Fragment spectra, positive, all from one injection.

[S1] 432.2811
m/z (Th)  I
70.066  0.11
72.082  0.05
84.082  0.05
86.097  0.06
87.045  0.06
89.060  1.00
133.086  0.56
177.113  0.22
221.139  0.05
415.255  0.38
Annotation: Likely Nonaethylene glycol, OCCOCCOCCOCCOCCOCCOCCOCCOCCO (C18H38O10, [M+NH4]+). Likely class: Organooxygen compounds. Eluted at 135 s.
Chance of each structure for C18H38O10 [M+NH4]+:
  86% Nonaethylene glycol, OCCOCCOCCOCCOCCOCCOCCOCCOCCO
  14% not listed
Peaks:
  87.045: C4H7O2+
  89.060: C4H9O2+
  133.086: C6H13O3+
  177.113: C8H17O4+
  221.139: C10H21O5+
  415.255: C18H39O10+

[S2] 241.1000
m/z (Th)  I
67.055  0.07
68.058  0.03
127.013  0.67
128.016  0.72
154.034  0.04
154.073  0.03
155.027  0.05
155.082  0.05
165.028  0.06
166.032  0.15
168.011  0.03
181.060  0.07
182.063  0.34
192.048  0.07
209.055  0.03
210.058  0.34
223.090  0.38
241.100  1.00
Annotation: Reads as iron adduct ion (FeC10H21N2O+). Eluted at 136 s.

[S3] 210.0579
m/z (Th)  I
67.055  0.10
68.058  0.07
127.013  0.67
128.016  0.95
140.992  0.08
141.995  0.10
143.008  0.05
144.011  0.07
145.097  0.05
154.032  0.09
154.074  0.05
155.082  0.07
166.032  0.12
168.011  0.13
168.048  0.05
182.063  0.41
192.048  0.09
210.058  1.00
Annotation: Reads as iron adduct ion (FeC9H16NO+). Eluted at 136 s.

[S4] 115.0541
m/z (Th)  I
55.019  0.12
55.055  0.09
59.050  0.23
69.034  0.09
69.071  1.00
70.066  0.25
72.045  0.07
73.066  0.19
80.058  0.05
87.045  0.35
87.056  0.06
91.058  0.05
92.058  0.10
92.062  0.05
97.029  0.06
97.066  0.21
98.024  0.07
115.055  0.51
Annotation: Formula: undetermined. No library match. Eluted at 136 s.

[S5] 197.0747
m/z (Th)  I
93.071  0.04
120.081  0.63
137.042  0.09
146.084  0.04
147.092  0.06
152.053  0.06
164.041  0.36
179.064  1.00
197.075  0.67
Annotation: Mass differences fit H2O to 179.064. Tentative formulas, best first: C9H13N2OS+ (100% of fragment height). Top candidate: [M+H]+ of C9H12N2OS. Under C9H13N2OS+: fragment formulas: 179.064 C9H11N2S+, 152.053 C8H10NS+, 147.092 C9H11N2+, 137.042 C8H9S+, 120.081 C8H10N+, 93.071 C7H9+. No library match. Eluted at 136 s.

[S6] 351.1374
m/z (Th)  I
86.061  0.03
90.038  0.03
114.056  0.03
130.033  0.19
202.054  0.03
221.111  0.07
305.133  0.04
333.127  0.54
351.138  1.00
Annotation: Tentative formulas, best first: C17H23N2O4S+ (94% of fragment height). Top candidate: [M+H]+ of C17H22N2O4S. Under C17H23N2O4S+: peaks explained: 333.127 C17H21N2O3S+, 305.133 C16H21N2O2S+, 221.111 C12H17N2S+, 130.033 C5H8NOS+, 114.056 C5H8NO2+, 90.038 C3H8NS+, 86.061 C4H8NO+. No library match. Eluted at 137 s.

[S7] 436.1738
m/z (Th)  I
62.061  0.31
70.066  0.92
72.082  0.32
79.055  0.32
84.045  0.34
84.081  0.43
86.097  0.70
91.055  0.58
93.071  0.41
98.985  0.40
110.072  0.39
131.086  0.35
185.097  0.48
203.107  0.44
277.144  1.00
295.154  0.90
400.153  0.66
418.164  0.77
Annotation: Tentative composition C17H30N3O8S+. This scan alone may not settle the call. Eluted at 138 s.
Peaks:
  62.061: C2H8NO+
  70.066: C4H8N+
  72.082: C4H10N+
  79.055: C6H7+
  84.045: C4H6NO+
  84.081: C5H10N+
  86.097: C5H12N+
  91.055: C7H7+
  93.071: C7H9+
  110.072: C5H8N3+
  131.086: C10H11+
  185.097: C13H13O+
  203.107: C13H15O2+
  295.154: C14H21N3O4+•

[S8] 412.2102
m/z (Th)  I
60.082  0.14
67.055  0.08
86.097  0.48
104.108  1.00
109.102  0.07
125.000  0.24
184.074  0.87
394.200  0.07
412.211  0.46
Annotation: Tentatively the lipid LPC 9:1;O (C17H34NO8P, [M+H]+). Eluted at 138 s.
Peaks:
  60.082: C3H10N+
  67.055: C5H7+
  86.097: C5H12N+
  104.108: C5H14NO+
  109.102: C8H13+
  125.000: C2H6O4P+
  184.074: C5H15NO4P+
  394.200: C17H33NO7P+
  412.211: precursor

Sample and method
Sample origin: Mus musculus
Instrument: Q Exactive Plus
Material: lung tissue
Method: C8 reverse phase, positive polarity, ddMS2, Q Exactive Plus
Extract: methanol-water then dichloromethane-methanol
Treatment: influenza A virus infection
Health: influenza
Latitude and longitude as deposited: 35.19 N, 97.44 W
Study: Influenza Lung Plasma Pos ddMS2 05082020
